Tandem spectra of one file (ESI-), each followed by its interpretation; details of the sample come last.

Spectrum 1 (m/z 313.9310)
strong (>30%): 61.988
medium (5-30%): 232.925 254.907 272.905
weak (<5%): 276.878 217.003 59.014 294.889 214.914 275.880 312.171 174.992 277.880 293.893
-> Reads as salt cluster ion (C2H8NO8SNa3K-). RT 207 s. Energy setting: 30.

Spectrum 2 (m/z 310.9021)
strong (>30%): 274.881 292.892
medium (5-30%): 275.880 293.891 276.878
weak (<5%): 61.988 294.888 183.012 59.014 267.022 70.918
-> Likely inorganic or metal-containing ion. RT 207 s. Energy setting: 30.

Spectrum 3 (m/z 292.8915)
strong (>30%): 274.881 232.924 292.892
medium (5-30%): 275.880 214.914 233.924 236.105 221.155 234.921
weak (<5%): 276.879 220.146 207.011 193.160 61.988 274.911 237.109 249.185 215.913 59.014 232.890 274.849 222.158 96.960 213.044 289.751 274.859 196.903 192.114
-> Likely inorganic or metal-containing ion. RT 207 s. Energy setting: 30.

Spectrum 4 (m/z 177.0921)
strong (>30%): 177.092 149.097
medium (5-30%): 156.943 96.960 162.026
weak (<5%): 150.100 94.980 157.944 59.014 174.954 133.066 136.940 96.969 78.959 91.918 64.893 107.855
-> Ion C11H13O2-, likely [M-H]- of C11H14O2; structure open. RT 207 s. Energy setting: 30.

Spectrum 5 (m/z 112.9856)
strong (>30%): 68.996 [CF3- (loss of CO2)]
medium (5-30%): 112.986 [C2F3O2- precursor]
weak (<5%): 111.020 69.034 69.999
-> Tentatively Trifluoroacetic acid, O=C(O)C(F)(F)F (C2HF3O2, [M-H]-). RT 208 s. Energy setting: 30.
Structure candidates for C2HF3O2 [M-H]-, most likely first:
  Trifluoroacetic acid, O=C(O)C(F)(F)F 0.69
  other 0.31

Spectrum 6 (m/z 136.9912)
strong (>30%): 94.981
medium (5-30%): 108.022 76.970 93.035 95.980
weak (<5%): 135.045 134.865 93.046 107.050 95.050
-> Likely inorganic or metal-containing ion. RT 208 s. Energy setting: 30.

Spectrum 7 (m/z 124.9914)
strong (>30%): 96.960 [HO4S- hydrogen sulfate] 124.991 [C2H5O4S- precursor]
medium (5-30%): 59.014 [C2H3O2- (loss of H2O2S)] 68.996
weak (<5%): 123.056 79.957 61.988 83.050
-> [M-H]- of C2H6O4S, probably Ethyl sulfate, CCOS(=O)(=O)O. RT 209 s. Energy setting: 30.
Structure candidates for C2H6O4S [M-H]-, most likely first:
  Ethyl sulfate, CCOS(=O)(=O)O 0.88
  other 0.12

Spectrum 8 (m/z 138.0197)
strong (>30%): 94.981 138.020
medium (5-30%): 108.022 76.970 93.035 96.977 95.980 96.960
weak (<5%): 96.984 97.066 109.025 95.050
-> Ion formula C6H4NO3-; adduct and structure open. Much of the strong signal is not assigned to this ion. RT 209 s. Energy setting: 30.

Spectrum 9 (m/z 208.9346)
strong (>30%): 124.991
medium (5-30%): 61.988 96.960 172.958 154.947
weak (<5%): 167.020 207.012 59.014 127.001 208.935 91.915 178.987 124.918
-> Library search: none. Formula candidates: C5H3Cl2N2OS-, score 0.37. RT 209 s. Energy setting: 30.

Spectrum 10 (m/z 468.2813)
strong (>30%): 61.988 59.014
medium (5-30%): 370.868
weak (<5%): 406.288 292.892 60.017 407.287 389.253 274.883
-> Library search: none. Formula candidates: C21H42NO10-, score 0.78. By mass alone: 59.014 C2H3O2-. RT 209 s. Energy setting: 30.

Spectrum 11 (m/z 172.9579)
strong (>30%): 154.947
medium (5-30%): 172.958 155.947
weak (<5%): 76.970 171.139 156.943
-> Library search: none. Formula candidates: C5H2ClN2OS-, score 0.40. Mass differences fit H2O to 154.947. RT 210 s. Energy setting: 30.

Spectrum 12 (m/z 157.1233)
strong (>30%): 59.014 [C2H3O2- (loss of C7H14)] 157.123 [C9H17O2- precursor]
medium (5-30%): 115.921 100.934
weak (<5%): 60.017 154.947 73.030 113.097 113.061
-> Tentatively Heptyl acetate, CCCCCCCOC(C)=O (C9H18O2, [M-H]-). The spectrum may be mixed. RT 210 s. Energy setting: 30.
Structure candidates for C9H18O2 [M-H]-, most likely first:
  Heptyl acetate, CCCCCCCOC(C)=O 0.66
  other 0.34

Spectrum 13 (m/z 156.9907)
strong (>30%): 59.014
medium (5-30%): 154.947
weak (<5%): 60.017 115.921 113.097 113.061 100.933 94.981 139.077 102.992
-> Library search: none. Formula: undetermined. Mass differences fit H3PO4 to 59.014. By mass alone: 59.014 C2H3O2-. The spectrum may be mixed. RT 211 s. Energy setting: 30.

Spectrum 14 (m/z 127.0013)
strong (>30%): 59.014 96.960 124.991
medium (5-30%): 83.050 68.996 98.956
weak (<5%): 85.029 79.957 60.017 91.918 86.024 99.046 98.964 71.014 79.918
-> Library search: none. Formula: undetermined. By mass alone: 59.014 C2H3O2-. RT 212 s. Energy setting: 30.

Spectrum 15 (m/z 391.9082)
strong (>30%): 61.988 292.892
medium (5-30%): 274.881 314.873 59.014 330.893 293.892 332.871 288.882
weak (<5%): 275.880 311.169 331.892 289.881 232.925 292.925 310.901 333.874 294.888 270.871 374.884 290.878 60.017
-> Likely inorganic or metal-containing ion. RT 212 s. Energy setting: 30.

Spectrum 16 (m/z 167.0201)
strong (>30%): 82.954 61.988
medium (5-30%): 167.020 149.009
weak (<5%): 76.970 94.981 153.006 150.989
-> Reads as magnesium adduct ion (MgC3H10NO3Cl-). RT 212 s. Energy setting: 30.

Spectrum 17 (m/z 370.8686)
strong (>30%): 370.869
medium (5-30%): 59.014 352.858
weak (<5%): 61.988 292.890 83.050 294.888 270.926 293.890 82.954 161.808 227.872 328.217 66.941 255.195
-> Reads as salt cluster ion (C2H4N2O10Cl2Na2K-). RT 212 s. Energy setting: 30.

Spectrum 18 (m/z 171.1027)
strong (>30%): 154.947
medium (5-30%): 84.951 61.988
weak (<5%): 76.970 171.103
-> Best ion formula, uncertain: C9H15O3-. Much of the strong signal is not assigned to this ion. The spectrum may be mixed. RT 213 s. Energy setting: 30.

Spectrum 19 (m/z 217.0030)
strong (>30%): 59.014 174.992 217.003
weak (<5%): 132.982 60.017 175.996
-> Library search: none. Formula: undetermined. Mass differences fit C2H2O to 174.992. By mass alone: 59.014 C2H3O2-. RT 214 s. Energy setting: 30.

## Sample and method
Species: Homo sapiens
Mass spectrometer: Thermo Q Exactive Orbitrap
Study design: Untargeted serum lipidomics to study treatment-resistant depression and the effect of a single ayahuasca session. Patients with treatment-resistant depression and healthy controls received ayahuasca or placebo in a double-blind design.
Clinical group: healthy control
Material: blood serum
This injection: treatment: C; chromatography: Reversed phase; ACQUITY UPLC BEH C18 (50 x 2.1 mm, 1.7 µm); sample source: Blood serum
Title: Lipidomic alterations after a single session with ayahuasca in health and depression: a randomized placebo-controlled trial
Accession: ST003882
